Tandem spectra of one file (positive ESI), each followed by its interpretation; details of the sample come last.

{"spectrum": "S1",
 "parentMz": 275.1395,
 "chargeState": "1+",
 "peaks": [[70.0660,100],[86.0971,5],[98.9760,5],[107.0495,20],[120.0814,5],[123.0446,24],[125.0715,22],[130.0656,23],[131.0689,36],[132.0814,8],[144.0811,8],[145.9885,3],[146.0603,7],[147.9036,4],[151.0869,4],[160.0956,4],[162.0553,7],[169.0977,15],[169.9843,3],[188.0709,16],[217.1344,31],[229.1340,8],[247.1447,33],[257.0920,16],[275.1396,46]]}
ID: C15H19N2O3+; most likely C15H18N2O3 as [M+H]+. No structure assigned. Estimated probability 0.82. RT 5.2 min.
Peak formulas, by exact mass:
- 275.1396 C15H19N2O3+ (precursor)
- 247.1447 C14H19N2O2+ (CO lost)
- 229.1340 C14H17N2O+ (CH2O2 lost)
- 217.1344 C13H17N2O+ (C2H2O2 lost)
- 188.0709 C11H10NO2+ (C4H9NO lost)
- 169.0977 C8H13N2O2+
- 162.0553 C9H8NO2+
- 146.0603 C9H8NO+
- 144.0811 C10H10N+
- 132.0814 C9H10N+
- 130.0656 C9H8N+
- 125.0715 C6H9N2O+
- 123.0446 C7H7O2+
- 120.0814 C8H10N+
- 107.0495 C7H7O+
- 86.0971 C5H12N+
- 70.0660 C4H8N+

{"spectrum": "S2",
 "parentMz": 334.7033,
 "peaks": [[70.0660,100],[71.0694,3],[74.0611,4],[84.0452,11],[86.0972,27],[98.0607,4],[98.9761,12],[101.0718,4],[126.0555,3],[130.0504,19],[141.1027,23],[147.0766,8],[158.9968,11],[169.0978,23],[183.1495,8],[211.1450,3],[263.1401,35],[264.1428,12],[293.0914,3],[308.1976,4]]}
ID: Low-mass fragments fit 130.0504 C5H8NO3+, 86.0972 C5H12N+. Possible markers: 86.0972 (leucine or isoleucine immonium). RT 5.8 min.

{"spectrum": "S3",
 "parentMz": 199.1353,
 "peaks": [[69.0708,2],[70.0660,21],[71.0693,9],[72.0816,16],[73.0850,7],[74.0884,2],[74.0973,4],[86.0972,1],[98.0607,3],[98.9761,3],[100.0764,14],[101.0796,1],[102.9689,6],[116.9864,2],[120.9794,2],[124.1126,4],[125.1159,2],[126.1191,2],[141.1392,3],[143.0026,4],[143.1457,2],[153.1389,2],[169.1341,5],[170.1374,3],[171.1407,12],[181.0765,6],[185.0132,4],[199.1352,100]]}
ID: Mass differences fit CO to 171.1407. Low-mass fragments fit 124.1126 C8H14N+. RT 5.5 min.

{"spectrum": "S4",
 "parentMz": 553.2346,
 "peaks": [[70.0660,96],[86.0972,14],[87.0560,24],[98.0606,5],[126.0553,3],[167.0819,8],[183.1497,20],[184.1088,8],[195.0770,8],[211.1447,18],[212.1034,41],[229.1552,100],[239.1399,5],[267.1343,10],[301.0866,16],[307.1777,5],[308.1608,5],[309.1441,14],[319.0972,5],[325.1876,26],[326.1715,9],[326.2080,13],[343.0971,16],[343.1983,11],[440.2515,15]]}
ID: Tentative composition C25H37N4O8S+. Estimated probability 0.59. RT 7.3 min.
Peak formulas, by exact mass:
- 343.1983 C15H27N4O5+
- 326.2080 C16H28N3O4+
- 326.1715 C15H24N3O5+
- 319.0972 C12H19N2O6S+
- 309.1441 C19H21N2S+
- 308.1608 C15H22N3O4+
- 307.1777 C15H23N4O3+
- 267.1343 C13H19N2O4+
- 239.1399 C12H19N2O3+
- 229.1552 C11H21N2O3+
- 212.1034 C9H14N3O3+
- 211.1447 C11H19N2O2+
- 195.0770 C9H11N2O3+
- 184.1088 C8H14N3O2+
- 183.1497 C10H19N2O+
- 167.0819 C8H11N2O2+
- 98.0606 C5H8NO+
- 87.0560 C3H7N2O+
- 86.0972 C5H12N+
- 70.0660 C4H8N+

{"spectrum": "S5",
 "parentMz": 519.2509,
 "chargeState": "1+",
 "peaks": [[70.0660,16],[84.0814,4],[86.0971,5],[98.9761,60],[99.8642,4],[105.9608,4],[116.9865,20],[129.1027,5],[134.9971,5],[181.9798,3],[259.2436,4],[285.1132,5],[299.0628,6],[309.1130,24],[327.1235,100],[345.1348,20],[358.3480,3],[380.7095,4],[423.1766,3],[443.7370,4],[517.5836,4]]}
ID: Low-mass fragments fit 129.1027 C6H13N2O+, 86.0971 C5H12N+. RT 6.7 min.

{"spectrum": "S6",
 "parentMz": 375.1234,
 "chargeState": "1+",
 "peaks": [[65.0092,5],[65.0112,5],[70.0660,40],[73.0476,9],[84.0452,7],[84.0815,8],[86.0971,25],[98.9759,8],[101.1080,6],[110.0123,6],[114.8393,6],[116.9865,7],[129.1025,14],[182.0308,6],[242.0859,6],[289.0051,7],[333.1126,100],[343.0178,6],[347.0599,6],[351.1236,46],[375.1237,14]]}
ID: Mass differences fit C2H2O to 333.1126. Low-mass fragments fit 129.1025 C6H13N2O+, 101.1080 C5H13N2+, 86.0971 C5H12N+, 84.0815 C5H10N+. Possible markers: 86.0971 (leucine or isoleucine immonium). RT 6.6 min.

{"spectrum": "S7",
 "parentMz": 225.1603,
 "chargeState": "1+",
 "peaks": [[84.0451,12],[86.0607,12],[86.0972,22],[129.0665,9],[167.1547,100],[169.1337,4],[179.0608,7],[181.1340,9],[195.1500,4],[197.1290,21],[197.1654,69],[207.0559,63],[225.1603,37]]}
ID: Tentative composition C12H21N2O2+. Estimated probability 0.89. RT 7.1 min.
Peak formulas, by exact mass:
- 225.1603 C12H21N2O2+ (precursor)
- 197.1654 C11H21N2O+ (CO lost)
- 197.1290 C10H17N2O2+ (C2H4 lost)
- 181.1340 C10H17N2O+ (C2H4O lost)
- 167.1547 C10H19N2+ (C2H2O2 lost)
- 129.0665 C5H9N2O2+ (C7H12 lost)
- 86.0972 C5H12N+
- 86.0607 C4H8NO+
- 84.0451 C4H6NO+

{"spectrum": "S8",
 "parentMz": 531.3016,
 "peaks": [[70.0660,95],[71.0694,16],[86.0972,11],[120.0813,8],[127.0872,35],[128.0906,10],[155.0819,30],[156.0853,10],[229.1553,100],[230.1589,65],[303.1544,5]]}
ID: C27H40N5O6+; most likely C27H39N5O6 as [M+H]+. No structure assigned. The selected precursor is its M+1 isotope peak. Estimated probability 0.92. RT 7.6 min.

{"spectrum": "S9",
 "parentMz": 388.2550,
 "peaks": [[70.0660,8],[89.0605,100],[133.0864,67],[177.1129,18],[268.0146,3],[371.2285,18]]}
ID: [M+NH4]+ of C16H34O9, probably Octaethylene glycol, OCCOCCOCCOCCOCCOCCOCCOCCO. Estimated probability 0.89. RT 6.7 min.
Candidates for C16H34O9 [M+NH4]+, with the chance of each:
- 0.89 Octaethylene glycol, OCCOCCOCCOCCOCCOCCOCCOCCO
- 0.11 none of these
Peak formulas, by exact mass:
- 371.2285 C16H35O9+ (NH3 lost)
- 177.1129 C8H17O4+ (piece *CCOCCOCCOCCO)
- 133.0864 C6H13O3+ (piece *CCOCCOCCO)
- 89.0605 C4H9O2+ (piece *CCOCCO)

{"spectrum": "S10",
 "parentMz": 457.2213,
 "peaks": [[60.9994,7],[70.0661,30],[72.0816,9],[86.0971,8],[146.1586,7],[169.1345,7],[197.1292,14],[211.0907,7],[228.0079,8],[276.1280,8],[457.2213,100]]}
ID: Low-mass fragments fit 169.1345 C9H17N2O+, 86.0971 C5H12N+. Possible markers: 86.0971 (leucine or isoleucine immonium). RT 5.5 min.

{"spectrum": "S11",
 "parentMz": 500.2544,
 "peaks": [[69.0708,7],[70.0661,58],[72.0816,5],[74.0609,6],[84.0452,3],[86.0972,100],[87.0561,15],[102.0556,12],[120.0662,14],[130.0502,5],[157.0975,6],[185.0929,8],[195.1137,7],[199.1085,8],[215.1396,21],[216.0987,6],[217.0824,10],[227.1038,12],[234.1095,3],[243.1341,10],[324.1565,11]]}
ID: Low-mass fragments fit 157.0975 C7H13N2O2+, 130.0502 C5H8NO3+, 120.0662 C4H10NO3+, 102.0556 C4H8NO2+, 87.0561 C3H7N2O+, 86.0972 C5H12N+. Possible markers: 86.0972 (leucine or isoleucine immonium). RT 7.6 min.

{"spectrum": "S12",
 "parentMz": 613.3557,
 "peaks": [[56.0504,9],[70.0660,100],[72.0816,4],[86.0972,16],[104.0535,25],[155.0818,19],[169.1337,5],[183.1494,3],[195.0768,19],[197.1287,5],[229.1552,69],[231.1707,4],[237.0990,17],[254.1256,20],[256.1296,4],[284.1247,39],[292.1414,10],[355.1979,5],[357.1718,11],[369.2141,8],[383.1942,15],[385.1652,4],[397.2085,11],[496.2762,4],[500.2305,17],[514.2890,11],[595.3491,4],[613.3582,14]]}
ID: Tentative composition C28H49N6O9+. The call may need more than this one scan. Estimated probability 0.69. RT 7.4 min.
Peak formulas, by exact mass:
- 613.3582 C28H49N6O9+ (precursor)
- 514.2890 C23H40N5O8+ (C5H9NO lost)
- 397.2085 C18H29N4O6+
- 383.1942 C17H27N4O6+
- 292.1414 C13H18N5O3+
- 284.1247 C12H18N3O5+
- 254.1256 C10H16N5O3+
- 237.0990 C10H13N4O3+
- 231.1707 C11H23N2O3+
- 229.1552 C11H21N2O3+
- 197.1287 C10H17N2O2+
- 195.0768 C9H11N2O3+
- 169.1337 C9H17N2O+
- 155.0818 C7H11N2O2+
- 86.0972 C5H12N+
- 72.0816 C4H10N+
- 70.0660 C4H8N+
- 56.0504 C3H6N+

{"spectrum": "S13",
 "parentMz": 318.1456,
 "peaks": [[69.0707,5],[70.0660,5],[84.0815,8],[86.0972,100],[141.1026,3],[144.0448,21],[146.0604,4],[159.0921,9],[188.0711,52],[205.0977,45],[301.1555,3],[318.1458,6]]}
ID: C16H20N3O4+; most likely C16H19N3O4 as [M+H]+. No structure assigned. Likely class: Carboxylic acids and derivatives. Estimated probability 0.81. RT 6.5 min.
Peak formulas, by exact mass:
- 318.1458 C16H20N3O4+ (precursor)
- 205.0977 C11H13N2O2+
- 188.0711 C11H10NO2+
- 159.0921 C10H11N2+
- 146.0604 C9H8NO+
- 144.0448 C9H6NO+
- 86.0972 C5H12N+
- 84.0815 C5H10N+
- 70.0660 C4H8N+
- 69.0707 C5H9+

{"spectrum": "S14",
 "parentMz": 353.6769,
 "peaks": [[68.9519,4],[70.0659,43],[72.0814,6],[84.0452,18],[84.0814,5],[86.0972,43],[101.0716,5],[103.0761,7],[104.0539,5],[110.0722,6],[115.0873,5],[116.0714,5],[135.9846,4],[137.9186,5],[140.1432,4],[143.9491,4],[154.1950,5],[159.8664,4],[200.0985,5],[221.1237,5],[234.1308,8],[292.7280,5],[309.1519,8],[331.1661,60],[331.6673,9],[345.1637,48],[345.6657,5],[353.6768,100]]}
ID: Low-mass fragments fit 116.0714 C5H10NO2+, 115.0873 C5H11N2O+, 103.0761 C5H11O2+, 101.0716 C4H9N2O+, 86.0972 C5H12N+, 84.0814 C5H10N+, 72.0814 C4H10N+. Possible markers: 86.0972 (leucine or isoleucine immonium). RT 6.6 min.

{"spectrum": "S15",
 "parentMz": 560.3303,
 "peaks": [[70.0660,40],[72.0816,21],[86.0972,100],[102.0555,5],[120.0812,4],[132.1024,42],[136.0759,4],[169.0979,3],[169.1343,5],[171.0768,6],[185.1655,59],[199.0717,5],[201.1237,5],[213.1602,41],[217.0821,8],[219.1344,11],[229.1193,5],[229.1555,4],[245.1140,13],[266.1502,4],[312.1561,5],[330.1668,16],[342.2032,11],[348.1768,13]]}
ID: C25H46N5O9+; most likely C25H45N5O9 as [M+H]+. No structure assigned. Estimated probability 0.89. RT 7.3 min.
Peak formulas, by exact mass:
- 348.1768 C14H26N3O7+
- 342.2032 C16H28N3O5+
- 330.1668 C14H24N3O6+
- 312.1561 C14H22N3O5+
- 245.1140 C10H17N2O5+
- 229.1193 C10H17N2O4+
- 219.1344 C9H19N2O4+
- 217.0821 C8H13N2O5+
- 213.1602 C11H21N2O2+
- 201.1237 C9H17N2O3+
- 199.0717 C8H11N2O4+
- 185.1655 C10H21N2O+
- 171.0768 C7H11N2O3+
- 169.1343 C9H17N2O+
- 136.0759 C8H10NO+
- 132.1024 C6H14NO2+
- 102.0555 C4H8NO2+
- 86.0972 C5H12N+
- 72.0816 C4H10N+
- 70.0660 C4H8N+

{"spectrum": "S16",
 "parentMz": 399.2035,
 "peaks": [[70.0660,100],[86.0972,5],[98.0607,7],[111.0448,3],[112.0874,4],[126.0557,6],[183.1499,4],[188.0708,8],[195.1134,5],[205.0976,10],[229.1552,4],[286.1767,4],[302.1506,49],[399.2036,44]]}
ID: [M+H]+ of C21H26N4O4; a weak lead is O=C(O)C(Cc1c[nH]c2ccccc12)NC(=O)C1CCCN1C(=O)C1CCCN1 or something close to it. Estimated probability 0.67. RT 6.8 min.
Candidates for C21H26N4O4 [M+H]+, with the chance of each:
- 0.67 O=C(O)C(Cc1c[nH]c2ccccc12)NC(=O)C1CCCN1C(=O)C1CCCN1
- 0.33 none of these
Peak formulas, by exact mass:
- 399.2036 C21H27N4O4+ (precursor)
- 302.1506 C16H20N3O3+ (C5H7NO lost)
- 205.0976 C11H13N2O2+
- 195.1134 C10H15N2O2+
- 188.0708 C11H10NO2+
- 126.0557 C6H8NO2+
- 98.0607 C5H8NO+
- 86.0972 C5H12N+
- 70.0660 C4H8N+

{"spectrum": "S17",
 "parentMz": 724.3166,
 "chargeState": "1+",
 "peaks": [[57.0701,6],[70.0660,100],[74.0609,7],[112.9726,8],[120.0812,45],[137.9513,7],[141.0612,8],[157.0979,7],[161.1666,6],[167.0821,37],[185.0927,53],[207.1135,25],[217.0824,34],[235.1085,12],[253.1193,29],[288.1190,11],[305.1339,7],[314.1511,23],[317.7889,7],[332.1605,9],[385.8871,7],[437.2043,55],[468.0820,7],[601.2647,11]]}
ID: C31H46N7O13+; most likely C31H45N7O13 as [M+H]+. No structure assigned. Estimated probability 0.90. RT 6.4 min.
Candidates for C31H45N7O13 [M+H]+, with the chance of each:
- 0.20 CC(NC(=O)C(CC(=O)O)NC(=O)C(N)C(C)O)C(=O)N1CCCC1C(=O)NC(CO)C(=O)NC(Cc1ccccc1)C(=O)NC(CO)C(=O)O (in silico)
- 0.80 none of these
Peak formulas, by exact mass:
- 601.2647 C28H37N6O9+
- 314.1511 C17H20N3O3+
- 305.1339 C24H17+
- 288.1190 C9H16N6O5+•
- 253.1193 C12H17N2O4+
- 235.1085 C12H15N2O3+
- 217.0824 C8H13N2O5+
- 207.1135 C11H15N2O2+
- 185.0927 C8H13N2O3+
- 167.0821 C8H11N2O2+
- 157.0979 C7H13N2O2+
- 120.0812 C8H10N+
- 74.0609 C3H8NO+
- 70.0660 C4H8N+
- 57.0701 C4H9+

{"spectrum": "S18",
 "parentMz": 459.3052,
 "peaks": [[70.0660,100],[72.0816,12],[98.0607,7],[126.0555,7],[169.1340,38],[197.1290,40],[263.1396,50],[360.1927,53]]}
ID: Low-mass fragments fit 169.1340 C9H17N2O+, 126.0555 C6H8NO2+, 98.0607 C5H8NO+. RT 7.5 min.

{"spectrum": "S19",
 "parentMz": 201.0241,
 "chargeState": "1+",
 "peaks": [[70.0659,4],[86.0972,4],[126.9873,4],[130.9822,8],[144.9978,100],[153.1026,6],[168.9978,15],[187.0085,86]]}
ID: Mass differences fit CH4O to 168.9978. RT 5.6 min.

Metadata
Source: Bacillus amyloliquefaciens
Acquired on: Q Exactive
Preparation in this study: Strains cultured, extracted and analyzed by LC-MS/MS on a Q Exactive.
This injection: strain: GZYCT-4
Dataset: Tiny Earth JGI strains Batch 1
Repository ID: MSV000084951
